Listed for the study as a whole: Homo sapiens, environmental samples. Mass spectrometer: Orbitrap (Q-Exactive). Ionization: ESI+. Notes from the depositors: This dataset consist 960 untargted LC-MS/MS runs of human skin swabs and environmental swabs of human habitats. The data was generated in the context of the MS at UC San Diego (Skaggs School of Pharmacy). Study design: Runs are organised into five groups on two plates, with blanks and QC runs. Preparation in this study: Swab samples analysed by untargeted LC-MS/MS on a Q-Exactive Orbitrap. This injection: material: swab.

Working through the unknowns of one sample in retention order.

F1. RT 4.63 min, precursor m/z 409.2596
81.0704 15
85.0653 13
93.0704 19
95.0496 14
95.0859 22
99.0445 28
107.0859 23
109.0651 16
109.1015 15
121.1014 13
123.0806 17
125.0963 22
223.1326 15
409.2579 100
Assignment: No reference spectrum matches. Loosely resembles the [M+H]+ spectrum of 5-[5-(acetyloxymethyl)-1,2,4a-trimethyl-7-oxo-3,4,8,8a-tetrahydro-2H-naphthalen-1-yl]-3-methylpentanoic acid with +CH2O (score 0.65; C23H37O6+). Candidate ion formulas, none certain: C23H37O6+, score 0.46. Small ions: 109.1015 C8H13+, 109.0651 C7H9O+, 107.0859 C8H11+, 99.0445 C5H7O2+, 95.0859 C7H11+, 95.0496 C6H7O+, 93.0704 C7H9+, 85.0653 C5H9O+, 81.0704 C6H9+.

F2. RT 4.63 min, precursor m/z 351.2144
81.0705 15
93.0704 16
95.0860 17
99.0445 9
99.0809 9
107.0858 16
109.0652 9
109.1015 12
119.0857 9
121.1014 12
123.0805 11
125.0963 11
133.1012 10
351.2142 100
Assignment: Best ion formula, uncertain: C18H32NaO5+. (p = 0.58).
Annotated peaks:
81.0705 C6H9+
93.0704 C7H9+
95.0860 C7H11+
99.0445 C5H7O2+
99.0809 C6H11O+
107.0858 C8H11+
109.0652 C7H9O+
109.1015 C8H13+
119.0857 C9H11+
351.2142 C18H32NaO5+ (precursor)

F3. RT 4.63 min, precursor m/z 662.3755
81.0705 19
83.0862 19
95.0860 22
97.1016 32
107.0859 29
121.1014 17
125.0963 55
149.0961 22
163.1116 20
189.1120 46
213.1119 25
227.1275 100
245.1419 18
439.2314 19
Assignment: Best ion formula, uncertain: C32H56NO13+. This scan alone may not settle the call. (p = 0.69).
Annotated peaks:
81.0705 C6H9+
83.0862 C6H11+
95.0860 C7H11+
97.1016 C7H13+
107.0859 C8H11+
163.1116 C11H15O+
189.1120 C9H17O4+
213.1119 C11H17O4+
227.1275 C12H19O4+
245.1419 C15H19NO2+•
439.2314 C23H35O8+

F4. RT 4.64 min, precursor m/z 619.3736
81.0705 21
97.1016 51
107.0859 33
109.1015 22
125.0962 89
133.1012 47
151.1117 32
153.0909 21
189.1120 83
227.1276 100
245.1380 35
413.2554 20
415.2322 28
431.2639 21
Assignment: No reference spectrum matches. No formula scored well. Small ions: 151.1117 C10H15O+, 109.1015 C8H13+, 107.0859 C8H11+, 97.1016 C7H13+, 81.0705 C6H9+.

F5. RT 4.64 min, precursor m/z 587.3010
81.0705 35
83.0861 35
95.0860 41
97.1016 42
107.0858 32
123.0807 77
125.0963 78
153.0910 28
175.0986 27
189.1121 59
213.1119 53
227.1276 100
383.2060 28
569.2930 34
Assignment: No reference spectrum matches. Candidate ion formulas, none certain: C24H47N2O14+, score 0.51. The first would be C24H46N2O14 as [M+H]+. If C24H47N2O14+: fragments: 569.2930 C24H45N2O13+, 227.1276 C12H19O4+, 213.1119 C11H17O4+, 189.1121 C9H17O4+, 107.0858 C8H11+, 97.1016 C7H13+, 95.0860 C7H11+, 83.0861 C6H11+, 81.0705 C6H9+. Neutral losses: H2O to 569.2930.

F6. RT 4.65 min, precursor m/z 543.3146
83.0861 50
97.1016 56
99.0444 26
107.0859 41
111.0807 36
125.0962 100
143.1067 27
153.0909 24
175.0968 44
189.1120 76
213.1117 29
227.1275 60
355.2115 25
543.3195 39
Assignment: Best ion formula, uncertain: C28H47O10+. (p = 0.88).
Annotated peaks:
83.0861 C6H11+
97.1016 C7H13+
99.0444 C5H7O2+
107.0859 C8H11+
111.0807 C7H11O+
143.1067 C8H15O2+
175.0968 C8H15O4+
189.1120 C9H17O4+
213.1117 C11H17O4+
227.1275 C12H19O4+
355.2115 C19H31O6+
543.3195 C28H47O10+ (precursor)

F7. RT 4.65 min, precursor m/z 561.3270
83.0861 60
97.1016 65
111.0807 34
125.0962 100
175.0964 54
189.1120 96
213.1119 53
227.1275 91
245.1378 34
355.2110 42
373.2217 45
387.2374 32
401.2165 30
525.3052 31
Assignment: Best ion formula, uncertain: C28H49O11+.
Annotated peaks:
83.0861 C6H11+
97.1016 C7H13+
111.0807 C7H11O+
175.0964 C8H15O4+
189.1120 C9H17O4+
213.1119 C11H17O4+
227.1275 C12H19O4+
245.1378 C12H21O5+
355.2110 C19H31O6+
373.2217 C19H33O7+
387.2374 C20H35O7+
401.2165 C20H33O8+
525.3052 C28H45O9+ (loss of 2 H2O)

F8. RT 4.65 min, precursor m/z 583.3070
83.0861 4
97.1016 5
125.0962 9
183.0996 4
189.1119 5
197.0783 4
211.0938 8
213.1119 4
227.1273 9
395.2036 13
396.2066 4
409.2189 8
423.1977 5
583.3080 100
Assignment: Best ion formula, uncertain: C28H48NaO11+. (p = 0.57).
Annotated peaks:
83.0861 C6H11+
97.1016 C7H13+
183.0996 C8H16NaO3+
189.1119 C9H17O4+
197.0783 C8H14NaO4+
211.0938 C9H16NaO4+
213.1119 C11H17O4+
227.1273 C12H19O4+
395.2036 C19H32NaO7+
409.2189 C20H34NaO7+
423.1977 C20H32NaO8+
583.3080 C28H48NaO11+ (precursor)

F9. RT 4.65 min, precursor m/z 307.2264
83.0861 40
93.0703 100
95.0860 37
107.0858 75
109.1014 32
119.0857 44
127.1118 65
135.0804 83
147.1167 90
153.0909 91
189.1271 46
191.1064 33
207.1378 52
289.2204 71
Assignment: Likely formula C19H30O3 ([M+H]+, ion C19H31O3+). (p = 0.80).
Annotated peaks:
83.0861 C6H11+
93.0703 C7H9+
95.0860 C7H11+
107.0858 C8H11+
109.1014 C8H13+
119.0857 C9H11+
127.1118 C8H15O+
147.1167 C11H15+
189.1271 C13H17O+
191.1064 C12H15O2+
207.1378 C13H19O2+

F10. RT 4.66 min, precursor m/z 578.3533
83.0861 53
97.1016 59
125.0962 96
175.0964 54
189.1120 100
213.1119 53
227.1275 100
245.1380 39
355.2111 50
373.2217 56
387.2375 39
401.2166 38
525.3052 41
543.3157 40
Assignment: Best ion formula, uncertain: C28H52NO11+.
Annotated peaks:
83.0861 C6H11+
97.1016 C7H13+
175.0964 C8H15O4+
189.1120 C9H17O4+
213.1119 C11H17O4+
227.1275 C12H19O4+
245.1380 C12H21O5+
355.2111 C19H31O6+
373.2217 C19H33O7+
387.2375 C20H35O7+
401.2166 C20H33O8+
525.3052 C28H45O9+ (loss of 2 H2O + NH3)
543.3157 C28H47O10+ (loss of H2O + NH3)

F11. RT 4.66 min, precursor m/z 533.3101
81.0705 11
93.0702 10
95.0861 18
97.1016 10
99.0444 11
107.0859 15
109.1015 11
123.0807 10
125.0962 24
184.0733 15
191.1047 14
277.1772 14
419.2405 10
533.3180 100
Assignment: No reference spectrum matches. No formula scored well. Small ions: 109.1015 C8H13+, 107.0859 C8H11+, 99.0444 C5H7O2+, 97.1016 C7H13+, 95.0861 C7H11+, 93.0702 C7H9+, 81.0705 C6H9+.

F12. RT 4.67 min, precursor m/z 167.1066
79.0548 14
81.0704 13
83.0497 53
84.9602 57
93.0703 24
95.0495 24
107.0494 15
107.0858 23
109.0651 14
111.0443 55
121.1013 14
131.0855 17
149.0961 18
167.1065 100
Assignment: Likely formula C10H14O2 ([M+H]+, ion C10H15O2+). (p = 0.86).
Annotated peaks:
79.0548 C6H7+ (loss of C4H8O2)
81.0704 C6H9+ (loss of C4H6O2)
83.0497 C5H7O+ (loss of C5H8O)
93.0703 C7H9+ (loss of C3H6O2)
95.0495 C6H7O+ (loss of C4H8O)
107.0494 C7H7O+ (loss of C3H8O)
107.0858 C8H11+ (loss of C2H4O2)
109.0651 C7H9O+ (loss of C3H6O)
111.0443 C6H7O2+ (loss of C4H8)
131.0855 C10H11+ (loss of 2 H2O)
167.1065 C10H15O2+ (precursor)

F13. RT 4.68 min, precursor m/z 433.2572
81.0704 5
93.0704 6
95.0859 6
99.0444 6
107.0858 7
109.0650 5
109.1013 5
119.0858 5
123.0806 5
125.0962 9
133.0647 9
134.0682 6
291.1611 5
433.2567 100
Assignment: Likely formula C23H38O6 ([M+Na]+, ion C23H38NaO6+). Another ion of the same compound would help confirm this. (p = 0.73).
Annotated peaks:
81.0704 C6H9+
93.0704 C7H9+
95.0859 C7H11+
99.0444 C5H7O2+
107.0858 C8H11+
109.0650 C7H9O+
109.1013 C8H13+
119.0858 C9H11+
133.0647 C9H9O+
433.2567 C23H38NaO6+ (precursor)

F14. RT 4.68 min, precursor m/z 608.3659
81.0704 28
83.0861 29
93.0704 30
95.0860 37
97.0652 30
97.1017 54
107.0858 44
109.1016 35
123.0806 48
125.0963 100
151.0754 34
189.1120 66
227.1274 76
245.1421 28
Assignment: Best ion formula, uncertain: C29H54NO12+. This scan alone may not settle the call. (p = 0.83).
Annotated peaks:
81.0704 C6H9+
83.0861 C6H11+
93.0704 C7H9+
95.0860 C7H11+
97.0652 C6H9O+
97.1017 C7H13+
107.0858 C8H11+
109.1016 C8H13+
151.0754 C9H11O2+
189.1120 C9H17O4+
227.1274 C12H19O4+
245.1421 C15H19NO2+•

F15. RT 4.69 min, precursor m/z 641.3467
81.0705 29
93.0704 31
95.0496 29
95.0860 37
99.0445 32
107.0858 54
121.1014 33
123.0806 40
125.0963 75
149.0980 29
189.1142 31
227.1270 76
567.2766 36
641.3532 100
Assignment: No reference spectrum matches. No formula scored well. Small ions: 107.0858 C8H11+, 99.0445 C5H7O2+, 95.0860 C7H11+, 95.0496 C6H7O+, 93.0704 C7H9+, 81.0705 C6H9+.
